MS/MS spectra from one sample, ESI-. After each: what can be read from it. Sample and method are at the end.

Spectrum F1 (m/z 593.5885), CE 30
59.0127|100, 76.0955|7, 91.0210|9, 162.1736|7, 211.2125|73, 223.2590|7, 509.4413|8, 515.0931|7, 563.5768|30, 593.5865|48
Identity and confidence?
Tentative composition C39H77O3-. Elutes at 17.8 min.

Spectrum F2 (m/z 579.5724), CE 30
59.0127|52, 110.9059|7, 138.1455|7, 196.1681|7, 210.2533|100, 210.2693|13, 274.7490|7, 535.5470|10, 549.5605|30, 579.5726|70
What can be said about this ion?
Tentative composition C38H75O3-. Elutes at 17.9 min.

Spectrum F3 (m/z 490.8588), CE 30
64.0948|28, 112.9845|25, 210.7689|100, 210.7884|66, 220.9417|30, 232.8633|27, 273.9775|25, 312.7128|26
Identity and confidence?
Likely inorganic or metal-containing ion. Estimated probability 0.65. Elutes at 17.8 min.

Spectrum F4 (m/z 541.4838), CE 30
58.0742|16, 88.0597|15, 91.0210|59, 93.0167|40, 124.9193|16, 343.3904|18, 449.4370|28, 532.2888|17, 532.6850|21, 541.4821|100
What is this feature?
Ion formula C33H65O5-; adduct and structure open. This ion alone may not settle the call. Some main peaks are unassigned, so the spectrum may be mixed. The spectrum may be mixed. Elutes at 17.9 min.

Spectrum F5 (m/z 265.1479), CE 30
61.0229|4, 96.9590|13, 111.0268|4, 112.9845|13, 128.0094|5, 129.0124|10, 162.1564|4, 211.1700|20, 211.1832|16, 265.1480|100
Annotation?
Ion formula C12H25O4S-; adduct and structure open. A better scan would help confirm this. Elutes at 17.9 min.

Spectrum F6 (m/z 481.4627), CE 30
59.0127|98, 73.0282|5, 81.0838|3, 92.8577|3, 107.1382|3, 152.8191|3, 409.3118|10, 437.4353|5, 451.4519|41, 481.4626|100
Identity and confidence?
Ion formula C31H61O3-; adduct and structure open. Elutes at 17.8 min.

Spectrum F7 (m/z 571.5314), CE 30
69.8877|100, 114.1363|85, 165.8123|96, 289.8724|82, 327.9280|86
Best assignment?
Likely inorganic or metal-containing ion. Estimated probability 0.65. Elutes at 18.0 min.

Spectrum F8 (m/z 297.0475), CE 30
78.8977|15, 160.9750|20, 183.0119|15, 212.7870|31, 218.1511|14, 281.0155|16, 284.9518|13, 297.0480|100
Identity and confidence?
Likely inorganic or metal-containing ion. Estimated probability 0.65. The spectrum may be mixed. Elutes at 17.9 min.

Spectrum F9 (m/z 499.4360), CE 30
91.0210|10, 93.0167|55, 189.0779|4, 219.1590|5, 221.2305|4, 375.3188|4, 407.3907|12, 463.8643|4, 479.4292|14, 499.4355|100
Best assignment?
Ion formula C30H59O5-; adduct and structure open. This ion alone may not settle the call. Elutes at 18.0 min.

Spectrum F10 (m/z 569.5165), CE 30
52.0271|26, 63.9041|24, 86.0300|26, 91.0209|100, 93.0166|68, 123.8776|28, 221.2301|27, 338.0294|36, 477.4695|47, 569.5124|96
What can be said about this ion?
Tentative composition C35H69O5-. This ion alone may not settle the call. Some main peaks are unassigned, so the spectrum may be mixed. Elutes at 18.0 min.

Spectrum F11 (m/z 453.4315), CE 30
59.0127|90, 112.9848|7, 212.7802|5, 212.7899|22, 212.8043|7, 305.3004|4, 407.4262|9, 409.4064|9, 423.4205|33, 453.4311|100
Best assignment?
Ion formula C29H57O3-; adduct and structure open. Elutes at 18.0 min.

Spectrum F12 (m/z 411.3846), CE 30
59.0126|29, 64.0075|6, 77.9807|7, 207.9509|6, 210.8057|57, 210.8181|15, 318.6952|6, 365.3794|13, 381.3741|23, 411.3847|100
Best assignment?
Tentative composition C26H51O3-. Elutes at 18.0 min.

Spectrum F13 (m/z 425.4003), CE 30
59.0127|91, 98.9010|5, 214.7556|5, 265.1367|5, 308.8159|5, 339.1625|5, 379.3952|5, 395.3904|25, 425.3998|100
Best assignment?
Ion formula C27H53O3-; adduct and structure open. Elutes at 17.9 min.

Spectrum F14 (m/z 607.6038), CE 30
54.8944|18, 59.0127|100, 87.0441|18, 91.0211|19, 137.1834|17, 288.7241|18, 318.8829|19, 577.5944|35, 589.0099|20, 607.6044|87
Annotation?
Tentative composition C40H79O3-. A better scan would help confirm this. Elutes at 17.9 min.

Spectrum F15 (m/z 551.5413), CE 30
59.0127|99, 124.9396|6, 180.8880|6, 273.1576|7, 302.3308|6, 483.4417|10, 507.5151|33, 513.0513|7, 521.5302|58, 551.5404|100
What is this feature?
Ion formula C36H71O3-; adduct and structure open. Elutes at 17.9 min.

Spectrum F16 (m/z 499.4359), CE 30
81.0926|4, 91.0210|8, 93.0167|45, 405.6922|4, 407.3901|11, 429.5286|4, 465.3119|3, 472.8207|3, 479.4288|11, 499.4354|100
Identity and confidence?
Tentative composition C30H59O5-. This ion alone may not settle the call. Elutes at 17.8 min.

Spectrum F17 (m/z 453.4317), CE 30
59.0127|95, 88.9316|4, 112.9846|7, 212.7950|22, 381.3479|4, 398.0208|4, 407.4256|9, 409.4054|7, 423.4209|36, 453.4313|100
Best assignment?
Ion formula C29H57O3-; adduct and structure open. Elutes at 17.8 min.

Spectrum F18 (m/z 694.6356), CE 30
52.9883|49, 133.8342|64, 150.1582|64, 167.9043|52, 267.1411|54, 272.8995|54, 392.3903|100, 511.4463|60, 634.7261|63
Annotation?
Tentative composition C43H84NO5-. Some main peaks are unassigned, so the spectrum may be mixed. Elutes at 17.9 min.

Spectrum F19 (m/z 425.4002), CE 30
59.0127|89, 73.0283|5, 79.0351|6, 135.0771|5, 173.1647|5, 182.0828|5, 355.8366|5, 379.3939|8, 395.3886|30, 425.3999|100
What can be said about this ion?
Ion formula C27H53O3-; adduct and structure open. Elutes at 17.7 min.

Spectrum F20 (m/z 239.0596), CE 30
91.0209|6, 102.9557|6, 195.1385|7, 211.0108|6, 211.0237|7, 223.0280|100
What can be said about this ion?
Candidate ion formulas, none certain: C8H15O6S- (34% of fragment height). Elutes at 17.8 min.

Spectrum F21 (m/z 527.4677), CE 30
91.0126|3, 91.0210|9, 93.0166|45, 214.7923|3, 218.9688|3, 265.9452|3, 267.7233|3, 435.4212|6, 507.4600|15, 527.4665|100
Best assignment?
Tentative composition C32H63O5-. This ion alone may not settle the call. Elutes at 17.9 min.

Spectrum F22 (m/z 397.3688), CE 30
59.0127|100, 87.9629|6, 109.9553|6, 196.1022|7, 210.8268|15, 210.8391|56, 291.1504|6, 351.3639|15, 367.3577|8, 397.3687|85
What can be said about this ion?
Ion formula C25H49O3-; adduct and structure open. Elutes at 18.0 min.

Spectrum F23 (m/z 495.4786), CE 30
59.0127|66, 87.0440|4 C4H7O2-, 147.1146|3, 203.2296|3, 395.3896|4 C26H51O2-, 411.4808|4, 449.4727|12 C31H61O-, 451.4518|25 C30H59O2-, 465.4679|35 C31H61O2-, 495.4782|100 C32H63O3- (precursor)
Which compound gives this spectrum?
Ion formula C32H63O3-; adduct and structure open. Estimated probability 0.99. Elutes at 17.9 min.

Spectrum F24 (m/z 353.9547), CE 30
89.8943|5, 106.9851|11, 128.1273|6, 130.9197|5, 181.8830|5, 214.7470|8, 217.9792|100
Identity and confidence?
Likely inorganic or metal-containing ion. Estimated probability 0.65. Elutes at 17.7 min.

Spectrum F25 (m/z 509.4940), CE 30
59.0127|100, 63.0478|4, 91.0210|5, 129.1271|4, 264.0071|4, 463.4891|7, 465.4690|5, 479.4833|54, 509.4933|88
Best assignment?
Tentative composition C33H65O3-. Elutes at 17.9 min.

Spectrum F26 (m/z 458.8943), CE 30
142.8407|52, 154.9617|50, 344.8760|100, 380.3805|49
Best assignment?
Likely inorganic or metal-containing ion. Estimated probability 0.65. Elutes at 17.9 min.

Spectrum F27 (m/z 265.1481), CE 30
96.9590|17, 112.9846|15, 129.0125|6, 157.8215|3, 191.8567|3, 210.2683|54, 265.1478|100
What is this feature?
Ion formula C12H25O4S-; adduct and structure open. A better scan would help confirm this. Elutes at 17.7 min.

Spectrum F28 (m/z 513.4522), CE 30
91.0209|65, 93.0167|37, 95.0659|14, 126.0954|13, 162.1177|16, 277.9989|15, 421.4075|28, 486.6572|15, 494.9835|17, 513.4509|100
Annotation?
Tentative composition C31H61O5-. This ion alone may not settle the call. Some main peaks are unassigned, so the spectrum may be mixed. Elutes at 17.9 min.

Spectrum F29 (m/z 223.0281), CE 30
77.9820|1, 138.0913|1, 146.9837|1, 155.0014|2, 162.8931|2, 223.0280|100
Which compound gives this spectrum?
Likely inorganic or metal-containing ion. Estimated probability 0.65. Elutes at 17.9 min.

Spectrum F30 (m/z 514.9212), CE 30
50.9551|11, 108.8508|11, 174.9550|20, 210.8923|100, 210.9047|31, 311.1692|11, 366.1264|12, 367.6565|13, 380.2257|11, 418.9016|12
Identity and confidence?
Likely inorganic or metal-containing ion. Estimated probability 0.65. Elutes at 17.9 min.

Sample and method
MS platform: Thermo Q Exactive HF-X Orbitrap
Preparation in this study: Plasma fractionated by FPLC (Superose 6); lipids extracted with MTBE/methanol/water with SPLASH internal standard; reversed-phase C30 LC-MS, Q Exactive HF-X, polarity switching, 200-1400 m/z.
Run details: method: reversed phase C30, polarity switching; run type: pooled QC; chromatography: Reversed phase; Thermo Accucore C30 (150 x 2.1 mm, 2.6 µm); sec fraction: QC Pool; sample source: Plasma VLDL Fraction
Title: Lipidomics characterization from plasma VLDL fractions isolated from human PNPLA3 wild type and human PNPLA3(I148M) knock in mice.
